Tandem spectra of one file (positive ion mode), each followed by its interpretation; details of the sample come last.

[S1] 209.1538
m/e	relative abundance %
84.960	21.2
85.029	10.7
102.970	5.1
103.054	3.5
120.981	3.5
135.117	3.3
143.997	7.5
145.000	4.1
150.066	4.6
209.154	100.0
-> The ion is C13H21O2+. It comes off at 10.0 min.

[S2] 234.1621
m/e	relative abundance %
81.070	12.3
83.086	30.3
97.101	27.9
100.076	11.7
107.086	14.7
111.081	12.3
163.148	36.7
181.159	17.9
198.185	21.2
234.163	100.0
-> Ion formula probably C12H25ClNO+. It comes off at 9.9 min.
Fragment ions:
  81.070 = C6H9+ (loss of C6H16ClNO)
  83.086 = C6H11+ (loss of C6H14ClNO)
  97.101 = C7H13+ (loss of C5H12ClNO)
  100.076 = C5H10NO+ (loss of C7H15Cl)
  107.086 = C8H11+ (loss of C4H14ClNO)
  111.081 = C7H11O+ (loss of C5H14ClN)
  198.185 = C12H24NO+ (loss of HCl)
  234.163 = C12H25ClNO+ (precursor)

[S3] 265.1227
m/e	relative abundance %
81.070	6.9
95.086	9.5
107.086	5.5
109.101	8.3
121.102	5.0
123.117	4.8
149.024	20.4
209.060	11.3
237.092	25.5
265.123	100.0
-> Ion formula probably C18H17O2+. It comes off at 9.9 min.
Fragment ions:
  81.070 = C6H9+ (loss of C12H8O2)
  95.086 = C7H11+ (loss of C11H6O2)
  107.086 = C8H11+ (loss of C10H6O2)
  209.060 = C14H9O2+ (loss of C4H8)
  237.092 = C16H13O2+ (loss of C2H4)
  265.123 = C18H17O2+ (precursor)

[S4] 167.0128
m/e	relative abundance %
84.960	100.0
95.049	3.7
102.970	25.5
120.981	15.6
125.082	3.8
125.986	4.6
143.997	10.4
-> Reads as inorganic or metal-containing ion. It comes off at 9.9 min.

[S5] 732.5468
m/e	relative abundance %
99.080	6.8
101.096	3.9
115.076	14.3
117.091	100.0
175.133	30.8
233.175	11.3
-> Likely PPG (12), CC(O)COC(C)COC(C)COC(C)COC(C)COC(C)COC(C)COC(C)COC(C)COC(C)COC(C)COC(C)CO (C36H74O13, [M+NH4]+). It comes off at 9.9 min.
Fragment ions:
  99.080 = C6H11O+
  115.076 = C6H11O2+
  117.091 = C6H13O2+
  175.133 = C9H19O3+
  233.175 = C12H25O4+
Structure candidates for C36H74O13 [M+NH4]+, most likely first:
  89% PPG (12), CC(O)COC(C)COC(C)COC(C)COC(C)COC(C)COC(C)COC(C)COC(C)COC(C)COC(C)COC(C)CO
  11% none of these

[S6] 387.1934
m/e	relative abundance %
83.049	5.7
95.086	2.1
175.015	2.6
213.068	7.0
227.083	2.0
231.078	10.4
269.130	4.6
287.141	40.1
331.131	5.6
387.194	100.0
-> Ion formula probably C21H27N2O5+. A better scan would help confirm this. It comes off at 10.0 min.

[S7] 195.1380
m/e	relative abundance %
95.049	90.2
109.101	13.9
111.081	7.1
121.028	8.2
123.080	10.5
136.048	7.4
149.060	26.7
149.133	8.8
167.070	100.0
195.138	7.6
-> The ion is C12H19O2+. It comes off at 9.8 min.

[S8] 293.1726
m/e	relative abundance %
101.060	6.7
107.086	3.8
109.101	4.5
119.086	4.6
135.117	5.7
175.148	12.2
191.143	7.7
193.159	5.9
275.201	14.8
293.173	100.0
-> Likely formula C15H26O4 ([M+Na]+, ion C15H26NaO4+). It comes off at 10.0 min.
Fragment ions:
  101.060 = C5H9O2+ (loss of C10H17NaO2)
  107.086 = C8H11+ (loss of C7H15NaO4)
  109.101 = C8H13+ (loss of C7H13NaO4)
  119.086 = C9H11+ (loss of C6H15NaO4)
  135.117 = C10H15+ (loss of C5H11NaO4)
  175.148 = C13H19+ (loss of C2H7NaO4)
  191.143 = C13H19O+ (loss of C2H7NaO3)
  193.159 = C13H21O+ (loss of C2H5NaO3)
  293.173 = C15H26NaO4+ (precursor)

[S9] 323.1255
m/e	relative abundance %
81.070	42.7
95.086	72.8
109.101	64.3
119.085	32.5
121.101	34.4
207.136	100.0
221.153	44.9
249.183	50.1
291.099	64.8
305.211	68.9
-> Likely formula C15H24O5 ([M+K]+, ion C15H24KO5+). This ion alone may not settle the call. It comes off at 9.9 min.
Fragment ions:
  81.070 = C6H9+
  95.086 = C7H11+
  109.101 = C8H13+
  119.085 = C9H11+
  121.101 = C9H13+
  291.099 = C14H20KO4+ (loss of CH4O)

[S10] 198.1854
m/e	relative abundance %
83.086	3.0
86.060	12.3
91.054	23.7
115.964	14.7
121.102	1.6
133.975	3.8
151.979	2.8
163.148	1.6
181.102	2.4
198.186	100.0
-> Tentatively N-Octyl-2-pyrrolidone, CCCCCCCCN1CCCC1=O (C12H23NO, [M+H]+). It comes off at 9.7 min.
Fragment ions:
  83.086 = C6H11+ (loss of C6H13NO)
  86.060 = C4H8NO+ (loss of C8H16)
  91.054 = C7H7+ (loss of C5H17NO)
  121.102 = C9H13+ (loss of C3H11NO)
  163.148 = C12H19+ (loss of H2O + NH3)
  198.186 = C12H24NO+ (precursor)
Structure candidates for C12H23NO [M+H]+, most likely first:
  67% N-Octyl-2-pyrrolidone, CCCCCCCCN1CCCC1=O
  4% N-octylbut-2-enamide, CC=CC(=O)NCCCCCCCC
  29% none of these

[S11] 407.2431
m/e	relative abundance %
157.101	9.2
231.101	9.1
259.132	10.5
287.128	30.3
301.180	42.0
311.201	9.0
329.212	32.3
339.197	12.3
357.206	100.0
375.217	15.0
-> Likely formula C23H34O6 ([M+H]+, ion C23H35O6+). It comes off at 10.0 min.
Fragment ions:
  157.101 = C12H13+
  231.101 = C14H15O3+ (loss of C9H20O3)
  259.132 = C16H19O3+ (loss of C7H16O3)
  301.180 = C19H25O3+ (loss of C4H10O3)
  311.201 = C21H27O2+ (loss of C2H8O4)
  329.212 = C21H29O3+ (loss of C2H6O3)
  339.197 = C22H27O3+ (loss of CH8O3)
  357.206 = C22H29O4+ (loss of CH6O2)
  375.217 = C22H31O5+ (loss of CH4O)

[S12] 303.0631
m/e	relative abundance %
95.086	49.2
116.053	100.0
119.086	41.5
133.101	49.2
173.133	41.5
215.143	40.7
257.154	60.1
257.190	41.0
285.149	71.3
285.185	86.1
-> The ion is C10H20N2NaOS3+. This ion alone may not settle the call. It comes off at 9.9 min.

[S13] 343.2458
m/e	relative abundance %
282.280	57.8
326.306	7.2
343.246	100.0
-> The ion is C17H36NaO5+. This ion alone may not settle the call. It comes off at 10.0 min.

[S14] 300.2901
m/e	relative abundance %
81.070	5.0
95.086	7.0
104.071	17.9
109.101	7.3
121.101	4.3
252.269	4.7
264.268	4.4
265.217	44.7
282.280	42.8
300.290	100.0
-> Likely formula C18H37NO2 ([M+H]+, ion C18H38NO2+). It comes off at 9.9 min.
Fragment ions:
  81.070 = C6H9+
  95.086 = C7H11+
  104.071 = C4H10NO2+ (loss of C14H28)
  109.101 = C8H13+ (loss of C10H25NO2)
  121.101 = C9H13+ (loss of C9H25NO2)
  252.269 = C17H34N+ (loss of CH4O2)
  264.268 = C18H34N+ (loss of 2 H2O)
  282.280 = C18H36NO+ (loss of H2O)
  300.290 = C18H38NO2+ (precursor)

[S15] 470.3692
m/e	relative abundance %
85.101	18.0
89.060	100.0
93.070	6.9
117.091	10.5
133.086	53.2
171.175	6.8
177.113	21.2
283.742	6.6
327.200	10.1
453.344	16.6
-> Tentatively CCCCCCCCCOCCOCCOCCOCCOCCOCCOCCO (C23H48O8, [M+NH4]+). It comes off at 10.0 min.
Fragment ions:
  85.101 = C6H13+
  89.060 = C4H9O2+
  93.070 = C7H9+
  117.091 = C6H13O2+
  133.086 = C6H13O3+
  171.175 = C11H23O+
  177.113 = C8H17O4+
Structure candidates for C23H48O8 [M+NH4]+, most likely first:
  61% CCCCCCCCCOCCOCCOCCOCCOCCOCCOCCO
  39% none of these

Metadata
Source given for the study: environmental samples
Instrument: Q Exactive
Study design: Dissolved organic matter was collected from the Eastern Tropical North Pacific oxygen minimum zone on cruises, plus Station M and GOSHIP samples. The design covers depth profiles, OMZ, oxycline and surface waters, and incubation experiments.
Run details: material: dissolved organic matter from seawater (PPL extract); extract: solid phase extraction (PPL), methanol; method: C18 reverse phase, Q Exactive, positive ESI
Study: Lab ETNP 2017 and 2018
Tags: DOM, marine metabolomes
Repository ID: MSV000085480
